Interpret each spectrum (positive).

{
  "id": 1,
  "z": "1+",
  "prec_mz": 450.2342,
  "msms": {"83.050": [5.2, "C5H7O+"], "111.044": [12.4, "C6H7O2+"], "155.070": 100.0, "156.074": 10.5, "173.081": 22.1, "180.059": 13.3, "217.107": 17.7, "389.181": [11.9, "C18H29O9+ (C2H7NO lost)"], "433.207": [81.2, "C20H33O10+ (NH3 lost)"], "434.210": 24.8}
}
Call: [M+NH4]+ of C20H32O10, probably 1,4,7,14,17,20-hexaoxacyclohexacosane-8,13,21,26-tetrone, O=C1CCCCC(=O)OCCOCCOC(=O)CCCCC(=O)OCCOCCO1. tR 0.8 min.
Possible structures for C20H32O10 [M+NH4]+ (probability): 1,4,7,14,17,20-hexaoxacyclohexacosane-8,13,21,26-tetrone, O=C1CCCCC(=O)OCCOCCOC(=O)CCCCC(=O)OCCOCCO1, p=74%; not listed, p=26%

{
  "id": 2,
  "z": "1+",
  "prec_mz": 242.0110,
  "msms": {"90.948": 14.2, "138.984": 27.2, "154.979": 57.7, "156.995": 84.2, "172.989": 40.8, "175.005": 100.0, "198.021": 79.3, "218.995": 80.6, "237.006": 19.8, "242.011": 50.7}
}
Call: Reads as iron adduct ion (FeC8H12NO4+). tR 0.7 min.

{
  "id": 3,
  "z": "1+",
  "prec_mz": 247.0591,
  "msms": {"100.077": [2.7, "C5H10NO+ (C4H2KN3O lost)"], "104.054": 4.6, "111.046": [6.7, "C6H7O2+ (C3H5KN4 lost)"], "114.093": [6.6, "C6H12NO+ (C3KN3O lost)"], "115.077": [4.8, "C6H11O2+ (C3HKN4 lost)"], "118.086": 15.2, "129.056": 5.0, "136.062": 15.1, "224.967": 6.0, "247.059": [100.0, "C9H12KN4O2+ precursor"]}
}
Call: Tentative composition C9H12KN4O2+. Another ion of the same compound would help confirm this. tR 0.6 min.

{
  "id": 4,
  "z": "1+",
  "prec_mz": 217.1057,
  "msms": {"83.050": [4.9, "C5H7O+ (C4H7N4Na lost)"], "85.029": 73.9, "101.060": 4.2, "111.044": 18.1, "129.055": 7.5, "155.070": 32.6, "156.074": 3.8, "159.065": 14.4, "173.081": 23.9, "217.105": 100.0}
}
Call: [M+Na]+ of C9H14N4O; best candidate, uncertain: Azimexon, CC(C)(N1CC1C#N)N1CC1C(N)=O. This scan alone may not settle the call. tR 0.5 min.
Possible structures for C9H14N4O [M+Na]+ (probability): Azimexon, CC(C)(N1CC1C#N)N1CC1C(N)=O, p=54%; not listed, p=46%

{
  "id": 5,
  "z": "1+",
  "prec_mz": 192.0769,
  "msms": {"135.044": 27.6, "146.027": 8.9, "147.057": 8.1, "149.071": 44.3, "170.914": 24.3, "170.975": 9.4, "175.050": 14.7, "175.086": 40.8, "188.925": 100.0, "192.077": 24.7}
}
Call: C9H10N3O2+; most likely C9H9N3O2 as [M+H]+. No structure assigned. Some main peaks are unassigned, so the spectrum may be mixed. tR 0.6 min.

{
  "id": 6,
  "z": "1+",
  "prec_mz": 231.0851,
  "msms": {"85.029": [56.2, "C4H5O2+ (C5H7N4Na lost)"], "86.061": [3.9, "C4H8NO+ (C5H4N3NaO lost)"], "173.081": 10.1, "214.059": [8.5, "C9H9N3NaO2+ (NH3 lost)"], "231.085": [100.0, "C9H12N4NaO2+ precursor"]}
}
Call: C9H12N4NaO2+; most likely C9H12N4O2 as [M+Na]+. No structure assigned. This scan alone may not settle the call. tR 0.6 min.

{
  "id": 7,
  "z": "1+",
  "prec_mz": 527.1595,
  "msms": {"136.064": 1.3, "203.023": 8.7, "219.020": 1.4, "221.037": 4.3, "245.037": 1.6, "347.101": 6.1, "365.106": [8.6, "C12H22NaO11+ (C6H10O5 lost)"], "407.087": [19.5, "C15H19O13+ (C3H13NaO3 lost)"], "408.099": 4.5, "527.158": [100.0, "C18H32NaO16+ precursor"]}
}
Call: [M+Na]+ of C18H32O16; a weak lead is Melezitose, OCC1OC(OC2C(O)C(CO)OC2(CO)OC2OC(CO)C(O)C(O)C2O)C(O)C(O)C1O or something close to it. Class: Organooxygen compounds. tR 0.8 min.
Possible structures for C18H32O16 [M+Na]+ (probability): Melezitose, OCC1OC(OC2C(O)C(CO)OC2(CO)OC2OC(CO)C(O)C(O)C2O)C(O)C(O)C1O, p=52%; not listed, p=48%

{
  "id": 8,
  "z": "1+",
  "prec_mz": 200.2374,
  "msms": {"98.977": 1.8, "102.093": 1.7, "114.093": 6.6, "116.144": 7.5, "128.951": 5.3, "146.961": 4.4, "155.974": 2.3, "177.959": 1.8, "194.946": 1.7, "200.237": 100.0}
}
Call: Ion formula C13H30N+; adduct and structure open. tR 0.7 min.

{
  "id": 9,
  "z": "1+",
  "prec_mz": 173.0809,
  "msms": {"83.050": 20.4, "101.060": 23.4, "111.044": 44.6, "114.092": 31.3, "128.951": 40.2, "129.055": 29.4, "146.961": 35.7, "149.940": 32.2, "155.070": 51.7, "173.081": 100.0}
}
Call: Ion formula C8H13O4+; adduct and structure open. Possibly formed in the source. tR 0.6 min.

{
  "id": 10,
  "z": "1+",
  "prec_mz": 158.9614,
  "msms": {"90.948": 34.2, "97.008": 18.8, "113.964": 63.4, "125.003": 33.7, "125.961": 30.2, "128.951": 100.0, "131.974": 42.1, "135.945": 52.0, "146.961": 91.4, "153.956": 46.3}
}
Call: Likely inorganic or metal-containing ion. tR 0.7 min.

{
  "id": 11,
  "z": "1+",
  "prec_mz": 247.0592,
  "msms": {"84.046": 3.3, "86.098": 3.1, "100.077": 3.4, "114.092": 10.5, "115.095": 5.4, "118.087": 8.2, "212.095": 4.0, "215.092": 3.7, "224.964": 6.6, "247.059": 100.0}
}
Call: Low-mass fragments fit 118.087 C5H12NO2+, 86.098 C5H12N+, 84.046 C4H6NO+. No confident formula. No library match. tR 0.6 min.

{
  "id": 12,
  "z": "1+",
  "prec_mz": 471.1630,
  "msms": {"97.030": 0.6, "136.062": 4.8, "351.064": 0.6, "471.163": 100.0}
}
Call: Ion formula C20H32KO10+; adduct and structure open. Another ion of the same compound would help confirm this. tR 0.5 min.

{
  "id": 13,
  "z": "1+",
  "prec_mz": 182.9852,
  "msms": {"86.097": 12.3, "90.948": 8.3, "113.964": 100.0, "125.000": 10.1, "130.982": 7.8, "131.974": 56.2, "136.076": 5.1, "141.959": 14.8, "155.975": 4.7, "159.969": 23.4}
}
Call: Likely inorganic or metal-containing ion. tR 0.7 min.

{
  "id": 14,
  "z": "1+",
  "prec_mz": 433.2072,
  "msms": {"83.050": [7.3, "C5H7O+"], "111.044": [15.2, "C6H7O2+"], "127.075": [4.5, "C7H11O2+"], "129.055": [4.8, "C6H9O3+"], "155.070": 100.0, "156.074": 9.8, "173.081": 21.4, "217.107": 14.8, "389.180": [7.6, "C18H29O9+ (C2H4O lost)"], "433.207": [29.3, "C20H33O10+ precursor"]}
}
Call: [M+H]+ of C20H32O10; best candidate, uncertain: 1,4,7,14,17,20-hexaoxacyclohexacosane-8,13,21,26-tetrone, O=C1CCCCC(=O)OCCOCCOC(=O)CCCCC(=O)OCCOCCO1. tR 0.5 min.
Possible structures for C20H32O10 [M+H]+ (probability): 1,4,7,14,17,20-hexaoxacyclohexacosane-8,13,21,26-tetrone, O=C1CCCCC(=O)OCCOCCOC(=O)CCCCC(=O)OCCOCCO1, p=67%; not listed, p=33%

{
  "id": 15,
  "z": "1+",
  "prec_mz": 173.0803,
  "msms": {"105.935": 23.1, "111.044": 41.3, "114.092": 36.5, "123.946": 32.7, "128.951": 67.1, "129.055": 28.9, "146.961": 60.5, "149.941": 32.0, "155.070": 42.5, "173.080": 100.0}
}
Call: Ion formula C8H13O4+; adduct and structure open. This scan alone may not settle the call. Some main peaks are unassigned, so the spectrum may be mixed. tR 0.5 min.

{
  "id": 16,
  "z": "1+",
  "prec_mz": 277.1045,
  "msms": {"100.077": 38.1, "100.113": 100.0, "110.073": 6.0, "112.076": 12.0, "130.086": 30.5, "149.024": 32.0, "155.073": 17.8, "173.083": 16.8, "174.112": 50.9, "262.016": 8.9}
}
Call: Low-mass fragments fit 100.113 C6H14N+. Ranked ion formulas (unconfirmed): C10H17N2O7+, score 0.13. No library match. tR 0.7 min.

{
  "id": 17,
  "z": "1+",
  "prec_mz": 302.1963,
  "msms": {"81.071": [5.2, "C6H9+"], "102.092": [100.0, "C5H12NO+"], "103.096": 5.6, "123.117": [27.3, "C9H15+ (C6H13NO5 lost)"], "136.062": [27.9, "C4H10NO4+ (C11H18O lost)"], "164.059": 5.7, "177.067": 8.8, "178.074": 6.4, "268.891": 8.2, "302.196": [69.6, "C15H28NO5+ precursor"]}
}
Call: [M+H]+ of C15H27NO5; best candidate, uncertain: CC1(C)CC(OC(=O)CCC(=O)O)CC(C)(C)N1CCO. tR 0.7 min.
Possible structures for C15H27NO5 [M+H]+ (probability): CC1(C)CC(OC(=O)CCC(=O)O)CC(C)(C)N1CCO, p=61%; CC1(C)CC(O)CC(C)(C)N1CCOC(=O)CCC(=O)O, p=5%; CCON1C(C)(C)CC(OC(=O)CCC(=O)O)CC1(C)C, p=4%; CC(O)N1C(C)(C)CC(OC(=O)CCC(=O)O)CC1(C)C, p=3%; not listed, p=27%

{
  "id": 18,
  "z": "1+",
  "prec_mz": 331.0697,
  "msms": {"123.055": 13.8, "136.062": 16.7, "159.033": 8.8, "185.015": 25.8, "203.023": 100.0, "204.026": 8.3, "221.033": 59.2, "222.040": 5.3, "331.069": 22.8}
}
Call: Neutral losses: C6H10O4 to 185.015. Ranked ion formulas (unconfirmed): C16H12FN2O5+, score 0.59; C11H15N4O6S+, score 0.12; C12H16N2O7P+, score 0.10. The first would be C16H11FN2O5 as [M+H]+. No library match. tR 0.8 min.

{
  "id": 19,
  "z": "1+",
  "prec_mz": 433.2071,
  "msms": {"83.050": [6.8, "C5H7O+"], "111.044": [15.2, "C6H7O2+"], "127.075": [5.1, "C7H11O2+"], "129.055": [4.2, "C6H9O3+"], "155.070": 100.0, "156.074": 11.0, "173.081": 22.1, "217.107": 15.4, "389.180": [8.6, "C18H29O9+ (C2H4O lost)"], "433.207": [35.0, "C20H33O10+ precursor"]}
}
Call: [M+H]+ of C20H32O10; best candidate, uncertain: 1,4,7,14,17,20-hexaoxacyclohexacosane-8,13,21,26-tetrone, O=C1CCCCC(=O)OCCOCCOC(=O)CCCCC(=O)OCCOCCO1. tR 0.6 min.
Possible structures for C20H32O10 [M+H]+ (probability): 1,4,7,14,17,20-hexaoxacyclohexacosane-8,13,21,26-tetrone, O=C1CCCCC(=O)OCCOCCOC(=O)CCCCC(=O)OCCOCCO1, p=67%; not listed, p=33%

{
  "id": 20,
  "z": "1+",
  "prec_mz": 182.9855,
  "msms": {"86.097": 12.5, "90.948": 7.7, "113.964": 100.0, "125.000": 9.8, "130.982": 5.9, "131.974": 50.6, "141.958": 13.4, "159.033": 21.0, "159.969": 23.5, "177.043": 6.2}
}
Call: Likely inorganic or metal-containing ion. tR 0.8 min.

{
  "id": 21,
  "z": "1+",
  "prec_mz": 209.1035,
  "msms": {"147.055": [4.3, "C8H7N2O+ (CH6N2O lost)"], "149.071": [28.6, "C8H9N2O+ (CH4N2O lost)"], "175.051": 11.2, "175.087": 41.1, "192.077": [100.0, "C9H10N3O2+ (NH3 lost)"], "193.080": 11.7, "193.097": 50.0, "209.103": [3.9, "C9H13N4O2+ precursor"]}
}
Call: C9H13N4O2+; most likely C9H12N4O2 as [M+H]+. No structure assigned. tR 0.6 min.
Possible structures for C9H12N4O2 [M+H]+ (probability): [3-(carbamoylamino)-4-methylphenyl]urea, Cc1ccc(NC(N)=O)cc1NC(N)=O, p=41%; [3-(carbamoylamino)-2-methylphenyl]urea, Cc1c(NC(N)=O)cccc1NC(N)=O, p=3%; not listed, p=56%

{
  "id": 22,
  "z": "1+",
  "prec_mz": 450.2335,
  "msms": {"83.051": [4.6, "C5H7O+"], "111.044": [10.3, "C6H7O2+"], "127.077": [5.2, "C7H11O2+"], "155.070": 100.0, "156.076": 9.8, "173.081": 23.9, "217.107": 18.2, "389.180": [13.1, "C18H29O9+ (C2H7NO lost)"], "433.207": [81.0, "C20H33O10+ (NH3 lost)"], "434.210": 23.2}
}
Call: [M+NH4]+ of C20H32O10, probably 1,4,7,14,17,20-hexaoxacyclohexacosane-8,13,21,26-tetrone, O=C1CCCCC(=O)OCCOCCOC(=O)CCCCC(=O)OCCOCCO1. tR 0.7 min.
Possible structures for C20H32O10 [M+NH4]+ (probability): 1,4,7,14,17,20-hexaoxacyclohexacosane-8,13,21,26-tetrone, O=C1CCCCC(=O)OCCOCCOC(=O)CCCCC(=O)OCCOCCO1, p=74%; not listed, p=26%

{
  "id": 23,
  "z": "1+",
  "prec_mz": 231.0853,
  "msms": {"85.029": [73.0, "C4H5O2+ (C5H7N4Na lost)"], "86.097": 2.4, "144.102": 2.2, "173.081": 14.5, "214.059": [10.2, "C9H9N3NaO2+ (NH3 lost)"], "231.085": [100.0, "C9H12N4NaO2+ precursor"]}
}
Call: C9H12N4NaO2+; most likely C9H12N4O2 as [M+Na]+. No structure assigned. This scan alone may not settle the call. tR 0.7 min.

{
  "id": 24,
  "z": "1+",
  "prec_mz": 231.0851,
  "msms": {"85.029": [89.0, "C4H5O2+ (C5H7N4Na lost)"], "86.061": [6.1, "C4H8NO+ (C5H4N3NaO lost)"], "173.081": 17.6, "208.959": 4.7, "214.059": [3.9, "C9H9N3NaO2+ (NH3 lost)"], "215.081": 8.0, "231.085": [100.0, "C9H12N4NaO2+ precursor"]}
}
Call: C9H12N4NaO2+; most likely C9H12N4O2 as [M+Na]+. No structure assigned. This scan alone may not settle the call. tR 0.5 min.

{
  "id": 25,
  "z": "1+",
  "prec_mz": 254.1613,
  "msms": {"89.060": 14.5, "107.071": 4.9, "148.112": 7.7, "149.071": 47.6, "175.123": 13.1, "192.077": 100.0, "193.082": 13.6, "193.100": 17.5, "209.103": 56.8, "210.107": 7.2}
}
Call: Neutral losses: C2H7N to 209.103. Low-mass fragments fit 89.060 C4H9O2+. No confident formula. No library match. tR 0.7 min.

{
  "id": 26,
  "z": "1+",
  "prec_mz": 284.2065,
  "msms": {"89.060": [74.6, "C4H9O2+ (C8H21NO4 lost)"], "97.030": [7.9, "C5H5O2+ (C7H25NO4 lost)"], "133.086": 50.1, "136.062": 33.0, "152.057": [100.0, "C4H10NO5+ (C8H20O lost)"], "192.077": 44.9, "196.135": [8.0, "C11H18NO2+ (CH12O4 lost)"], "209.107": 28.3, "239.149": [96.9, "C10H23O6+ (C2H7N lost)"], "240.156": 9.5}
}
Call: Tentative composition C12H30NO6+. tR 0.8 min.

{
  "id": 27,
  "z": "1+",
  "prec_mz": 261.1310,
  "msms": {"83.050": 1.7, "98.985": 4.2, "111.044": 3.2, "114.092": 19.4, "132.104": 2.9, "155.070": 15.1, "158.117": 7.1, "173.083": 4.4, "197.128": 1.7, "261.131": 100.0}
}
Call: Ion formula C10H22NaO6+; adduct and structure open. Another ion of the same compound would help confirm this. tR 0.8 min.

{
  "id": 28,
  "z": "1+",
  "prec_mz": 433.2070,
  "msms": {"83.050": [6.5, "C5H7O+"], "111.044": [13.3, "C6H7O2+"], "127.075": [4.6, "C7H11O2+"], "129.055": [4.7, "C6H9O3+"], "155.070": 100.0, "156.074": 10.4, "173.081": 20.7, "217.107": 15.8, "389.180": [8.6, "C18H29O9+ (C2H4O lost)"], "433.207": [32.4, "C20H33O10+ precursor"]}
}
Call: [M+H]+ of C20H32O10; best candidate, uncertain: 1,4,7,14,17,20-hexaoxacyclohexacosane-8,13,21,26-tetrone, O=C1CCCCC(=O)OCCOCCOC(=O)CCCCC(=O)OCCOCCO1. tR 0.7 min.
Possible structures for C20H32O10 [M+H]+ (probability): 1,4,7,14,17,20-hexaoxacyclohexacosane-8,13,21,26-tetrone, O=C1CCCCC(=O)OCCOCCOC(=O)CCCCC(=O)OCCOCCO1, p=67%; not listed, p=33%

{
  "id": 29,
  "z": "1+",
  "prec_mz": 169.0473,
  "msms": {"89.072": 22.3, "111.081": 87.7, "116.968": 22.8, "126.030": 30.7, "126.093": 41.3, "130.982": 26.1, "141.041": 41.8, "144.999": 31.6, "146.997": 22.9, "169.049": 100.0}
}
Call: No confident formula. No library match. tR 0.7 min.

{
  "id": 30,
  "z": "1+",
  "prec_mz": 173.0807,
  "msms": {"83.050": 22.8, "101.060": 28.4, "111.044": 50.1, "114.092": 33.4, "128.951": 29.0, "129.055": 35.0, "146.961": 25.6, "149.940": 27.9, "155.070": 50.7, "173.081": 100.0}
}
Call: Ion formula C8H13O4+; adduct and structure open. Possibly formed in the source. tR 0.8 min.

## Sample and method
Species: Homo sapiens
MS platform: Q Exactive
Preparation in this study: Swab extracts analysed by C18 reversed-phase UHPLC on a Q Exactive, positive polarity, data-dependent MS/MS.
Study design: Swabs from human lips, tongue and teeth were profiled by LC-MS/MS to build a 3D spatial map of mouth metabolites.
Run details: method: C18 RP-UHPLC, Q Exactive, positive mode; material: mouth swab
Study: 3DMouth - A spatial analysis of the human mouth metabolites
Tags: Human, Swab, Mouth, Teeth
Accession: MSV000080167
